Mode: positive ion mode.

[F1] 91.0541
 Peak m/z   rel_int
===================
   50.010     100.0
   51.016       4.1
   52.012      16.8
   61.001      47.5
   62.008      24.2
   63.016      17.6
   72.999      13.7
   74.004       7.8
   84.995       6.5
Best ion formula, uncertain: C7H7+. This scan alone may not settle the call. Much of the strong signal is not assigned to this ion. RT 65 s.

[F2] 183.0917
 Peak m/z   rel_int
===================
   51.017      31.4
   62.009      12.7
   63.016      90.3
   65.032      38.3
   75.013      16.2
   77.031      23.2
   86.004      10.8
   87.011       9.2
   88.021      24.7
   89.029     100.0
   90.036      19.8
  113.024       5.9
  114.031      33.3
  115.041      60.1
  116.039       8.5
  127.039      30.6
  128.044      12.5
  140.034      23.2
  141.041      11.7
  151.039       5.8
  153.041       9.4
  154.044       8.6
Best ion formula, uncertain: C12H11N2+. This scan alone may not settle the call. Much of the strong signal is not assigned to this ion. RT 66 s.

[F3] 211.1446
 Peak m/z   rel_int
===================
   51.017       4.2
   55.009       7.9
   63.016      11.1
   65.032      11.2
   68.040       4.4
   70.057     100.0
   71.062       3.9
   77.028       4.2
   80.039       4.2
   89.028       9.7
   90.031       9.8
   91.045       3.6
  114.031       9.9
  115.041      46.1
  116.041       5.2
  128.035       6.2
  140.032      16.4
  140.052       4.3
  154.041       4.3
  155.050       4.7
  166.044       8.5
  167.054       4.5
Best ion formula, uncertain: C11H19N2O2+. This scan alone may not settle the call. Much of the strong signal is not assigned to this ion. RT 66 s.

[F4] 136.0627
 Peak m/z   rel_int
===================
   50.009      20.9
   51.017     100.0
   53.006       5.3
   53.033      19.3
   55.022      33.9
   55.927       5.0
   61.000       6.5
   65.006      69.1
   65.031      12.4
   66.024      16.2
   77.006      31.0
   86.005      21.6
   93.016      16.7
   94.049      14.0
Best ion formula, uncertain: C5H6N5+. This scan alone may not settle the call. Much of the strong signal is not assigned to this ion. RT 68 s.

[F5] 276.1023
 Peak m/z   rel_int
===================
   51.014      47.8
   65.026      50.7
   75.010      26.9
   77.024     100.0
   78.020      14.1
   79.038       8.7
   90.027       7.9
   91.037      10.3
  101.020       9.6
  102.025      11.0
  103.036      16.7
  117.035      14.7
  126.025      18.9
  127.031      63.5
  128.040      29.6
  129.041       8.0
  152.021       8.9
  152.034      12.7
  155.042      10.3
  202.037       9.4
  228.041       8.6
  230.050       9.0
Fragments with one fitting formula: 91.037 C3H7O3+, 79.038 C2H7O3+. No formula scored well. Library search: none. RT 74 s.

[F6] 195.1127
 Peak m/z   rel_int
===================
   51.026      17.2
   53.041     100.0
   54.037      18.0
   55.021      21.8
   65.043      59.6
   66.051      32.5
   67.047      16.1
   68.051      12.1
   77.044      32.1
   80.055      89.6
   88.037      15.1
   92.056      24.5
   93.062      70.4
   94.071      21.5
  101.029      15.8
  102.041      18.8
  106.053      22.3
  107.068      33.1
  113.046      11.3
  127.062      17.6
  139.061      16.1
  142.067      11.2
Best ion formula, uncertain: C10H15N2O2+. Much of the strong signal is not assigned to this ion. RT 75 s.

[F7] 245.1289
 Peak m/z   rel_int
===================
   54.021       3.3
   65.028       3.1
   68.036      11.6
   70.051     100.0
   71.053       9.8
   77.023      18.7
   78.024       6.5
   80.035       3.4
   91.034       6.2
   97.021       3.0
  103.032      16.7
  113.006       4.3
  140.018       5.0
C14H17N2O2+; most likely C14H16N2O2 as [M+H]+. No structure assigned. This scan alone may not settle the call. Estimated probability 0.74. RT 76 s.

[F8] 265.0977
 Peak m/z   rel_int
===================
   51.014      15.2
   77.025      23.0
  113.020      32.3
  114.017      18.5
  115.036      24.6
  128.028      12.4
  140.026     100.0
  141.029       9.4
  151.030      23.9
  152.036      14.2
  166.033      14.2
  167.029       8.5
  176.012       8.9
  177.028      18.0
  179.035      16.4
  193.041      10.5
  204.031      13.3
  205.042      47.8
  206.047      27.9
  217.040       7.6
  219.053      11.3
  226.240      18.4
C16H13N2O2+; most likely C16H12N2O2 as [M+H]+. No structure assigned. This scan alone may not settle the call. Estimated probability 0.78. RT 77 s.
Chance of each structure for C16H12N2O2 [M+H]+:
- Perlolyrine, OCc1ccc(-c2nccc3c2[nH]c2ccccc23)o1, p=34%
- OCc1ccc(-c2nccc3[nH]c4ccccc4c23)o1, p=3%
- not listed, p=63%

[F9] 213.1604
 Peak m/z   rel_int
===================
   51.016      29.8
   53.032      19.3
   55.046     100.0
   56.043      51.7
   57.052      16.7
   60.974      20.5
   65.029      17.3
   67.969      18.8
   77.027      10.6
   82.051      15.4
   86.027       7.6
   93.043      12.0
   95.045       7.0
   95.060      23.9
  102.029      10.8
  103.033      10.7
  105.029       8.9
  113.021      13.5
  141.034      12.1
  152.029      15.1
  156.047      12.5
Ion formula C11H21N2O2+; adduct and structure open. This scan alone may not settle the call. Much of the strong signal is not assigned to this ion. RT 77 s.

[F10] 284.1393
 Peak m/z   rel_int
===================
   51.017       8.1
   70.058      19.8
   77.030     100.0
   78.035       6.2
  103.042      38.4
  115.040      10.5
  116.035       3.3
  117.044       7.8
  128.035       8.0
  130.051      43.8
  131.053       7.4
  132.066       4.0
Ion formula C16H18N3O2+; adduct and structure open. This scan alone may not settle the call. Much of the strong signal is not assigned to this ion. RT 77 s.

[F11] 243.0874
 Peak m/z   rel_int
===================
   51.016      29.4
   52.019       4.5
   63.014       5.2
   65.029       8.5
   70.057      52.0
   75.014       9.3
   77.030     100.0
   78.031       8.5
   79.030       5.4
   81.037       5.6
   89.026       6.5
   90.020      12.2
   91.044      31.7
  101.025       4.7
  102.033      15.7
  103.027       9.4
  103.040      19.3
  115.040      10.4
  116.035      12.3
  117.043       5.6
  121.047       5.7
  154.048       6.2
Best ion formula, uncertain: C12H11N4O2+. This scan alone may not settle the call. Much of the strong signal is not assigned to this ion. RT 78 s.

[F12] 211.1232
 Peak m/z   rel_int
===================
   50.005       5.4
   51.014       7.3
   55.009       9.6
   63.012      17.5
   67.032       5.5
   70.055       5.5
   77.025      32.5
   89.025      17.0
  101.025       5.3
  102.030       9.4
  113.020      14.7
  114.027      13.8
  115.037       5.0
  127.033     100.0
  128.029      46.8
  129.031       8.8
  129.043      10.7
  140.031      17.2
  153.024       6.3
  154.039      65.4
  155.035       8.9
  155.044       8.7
Best ion formula, uncertain: C14H15N2+. This scan alone may not settle the call. Much of the strong signal is not assigned to this ion. RT 79 s.

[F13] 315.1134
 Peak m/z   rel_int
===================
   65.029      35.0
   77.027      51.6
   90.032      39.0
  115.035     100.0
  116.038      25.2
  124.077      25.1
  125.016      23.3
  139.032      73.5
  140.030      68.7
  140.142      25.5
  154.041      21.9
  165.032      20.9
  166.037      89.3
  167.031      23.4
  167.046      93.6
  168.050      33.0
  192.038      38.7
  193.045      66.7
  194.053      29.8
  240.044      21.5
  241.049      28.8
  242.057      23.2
Fragments with one fitting formula: 140.142 C9H18N+. No formula scored well. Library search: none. RT 79 s.

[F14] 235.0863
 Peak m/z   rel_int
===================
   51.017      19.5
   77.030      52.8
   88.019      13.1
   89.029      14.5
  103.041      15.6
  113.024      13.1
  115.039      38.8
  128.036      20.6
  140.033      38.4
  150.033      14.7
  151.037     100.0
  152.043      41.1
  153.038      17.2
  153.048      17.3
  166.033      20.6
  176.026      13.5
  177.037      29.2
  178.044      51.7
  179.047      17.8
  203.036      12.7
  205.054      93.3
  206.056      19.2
Ion formula C15H11N2O+; adduct and structure open. This scan alone may not settle the call. Much of the strong signal is not assigned to this ion. RT 82 s.

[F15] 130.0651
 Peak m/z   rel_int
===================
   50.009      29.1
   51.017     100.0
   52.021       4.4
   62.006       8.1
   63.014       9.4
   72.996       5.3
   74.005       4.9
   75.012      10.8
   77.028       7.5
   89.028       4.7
Best ion formula, uncertain: C9H8N+. Much of the strong signal is not assigned to this ion. RT 83 s.

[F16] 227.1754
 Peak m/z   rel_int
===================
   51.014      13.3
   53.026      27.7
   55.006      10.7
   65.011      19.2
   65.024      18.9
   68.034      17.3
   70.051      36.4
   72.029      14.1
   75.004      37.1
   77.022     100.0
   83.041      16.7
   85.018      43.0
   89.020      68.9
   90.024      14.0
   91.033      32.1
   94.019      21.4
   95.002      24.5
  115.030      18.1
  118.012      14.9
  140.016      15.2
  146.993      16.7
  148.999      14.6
Best ion formula, uncertain: C12H23N2O2+. This scan alone may not settle the call. Much of the strong signal is not assigned to this ion. RT 87 s.

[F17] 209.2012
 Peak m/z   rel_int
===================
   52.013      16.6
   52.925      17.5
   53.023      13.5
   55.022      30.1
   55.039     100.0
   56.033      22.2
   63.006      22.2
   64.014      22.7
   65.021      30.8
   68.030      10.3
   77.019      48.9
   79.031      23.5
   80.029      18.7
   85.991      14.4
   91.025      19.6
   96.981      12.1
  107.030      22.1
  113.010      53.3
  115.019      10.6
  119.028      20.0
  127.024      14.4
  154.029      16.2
Ion formula C13H25N2+; adduct and structure open. This scan alone may not settle the call. Much of the strong signal is not assigned to this ion. RT 90 s.

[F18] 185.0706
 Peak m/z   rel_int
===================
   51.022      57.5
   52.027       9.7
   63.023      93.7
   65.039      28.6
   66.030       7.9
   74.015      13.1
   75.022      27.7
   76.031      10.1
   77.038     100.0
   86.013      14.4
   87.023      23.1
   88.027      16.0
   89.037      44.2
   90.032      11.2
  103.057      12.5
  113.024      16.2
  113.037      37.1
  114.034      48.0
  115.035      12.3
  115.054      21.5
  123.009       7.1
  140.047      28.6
C11H9N2O+; most likely C11H8N2O as [M+H]+. No structure assigned. Estimated probability 0.87. RT 91 s.
Peak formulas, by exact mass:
- 51.022 C4H3+
- 63.023 C5H3+
- 65.039 C5H5+
- 77.038 C6H5+
- 89.037 C7H5+ (loss of C4H4N2O)
- 90.032 C6H4N+ (loss of C5H5NO)
- 113.037 C9H5+ (loss of C2H4N2O)
- 115.054 C9H7+ (loss of C2H2N2O)

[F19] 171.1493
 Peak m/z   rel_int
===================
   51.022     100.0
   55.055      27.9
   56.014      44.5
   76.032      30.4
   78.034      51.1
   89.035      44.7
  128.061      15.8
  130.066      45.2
C9H19N2O+; most likely C9H18N2O as [M+H]+. No structure assigned. This scan alone may not settle the call. Estimated probability 0.89. RT 92 s.
Chance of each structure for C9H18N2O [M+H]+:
- 3-Cyclohexyl-1,1-dimethylurea, CN(C)C(=O)NC1CCCCC1, p=41%
- not listed, p=59%
Peak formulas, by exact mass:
- 51.022 C4H3+
- 55.055 C4H7+
- 56.014 C2H2NO+
- 78.034 C5H4N+ (loss of C4H15NO)

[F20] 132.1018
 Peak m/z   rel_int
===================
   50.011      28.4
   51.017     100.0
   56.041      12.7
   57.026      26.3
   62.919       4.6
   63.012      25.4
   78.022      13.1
Best ion formula, uncertain: C6H14NO2+. Much of the strong signal is not assigned to this ion. RT 94 s.

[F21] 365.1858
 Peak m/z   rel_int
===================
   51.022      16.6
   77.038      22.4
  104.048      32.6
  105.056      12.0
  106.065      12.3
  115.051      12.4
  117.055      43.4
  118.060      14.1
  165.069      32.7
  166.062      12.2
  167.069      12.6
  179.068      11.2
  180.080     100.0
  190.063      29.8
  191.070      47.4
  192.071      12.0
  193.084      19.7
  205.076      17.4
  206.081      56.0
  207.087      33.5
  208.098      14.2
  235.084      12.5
C22H25N2O3+; most likely C22H24N2O3 as [M+H]+. No structure assigned. Estimated probability 0.89. RT 95 s.
Peak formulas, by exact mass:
- 51.022 C4H3+
- 77.038 C6H5+
- 104.048 C7H6N+
- 106.065 C7H8N+
- 115.051 C4H7N2O2+
- 117.055 C5H9O3+
- 165.069 C13H9+
- 167.069 C9H11O3+
- 179.068 C10H11O3+
- 180.080 C13H10N+
- 190.063 C14H8N+
- 191.070 C11H11O3+
- 193.084 C11H13O3+
- 205.076 C14H9N2+
- 206.081 C11H12NO3+
- 235.084 C15H11N2O+

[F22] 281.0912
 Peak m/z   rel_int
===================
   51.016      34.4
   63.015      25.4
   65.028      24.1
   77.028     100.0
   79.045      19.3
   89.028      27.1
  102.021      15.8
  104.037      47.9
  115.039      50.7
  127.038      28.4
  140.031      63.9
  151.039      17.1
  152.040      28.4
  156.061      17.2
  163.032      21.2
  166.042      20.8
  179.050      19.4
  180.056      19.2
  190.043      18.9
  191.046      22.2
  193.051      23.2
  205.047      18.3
Ion formula C16H13N2O3+; adduct and structure open. This scan alone may not settle the call. Much of the strong signal is not assigned to this ion. RT 95 s.

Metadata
Sample origin: Antarctic bacteria
MS platform: Agilent QTOF
Medium: M2
Treatment: lipopolysaccharide (LPS)
Title: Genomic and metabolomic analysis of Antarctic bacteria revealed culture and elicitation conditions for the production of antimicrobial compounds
Keywords: Metabolome, Antarctic, Bacteria
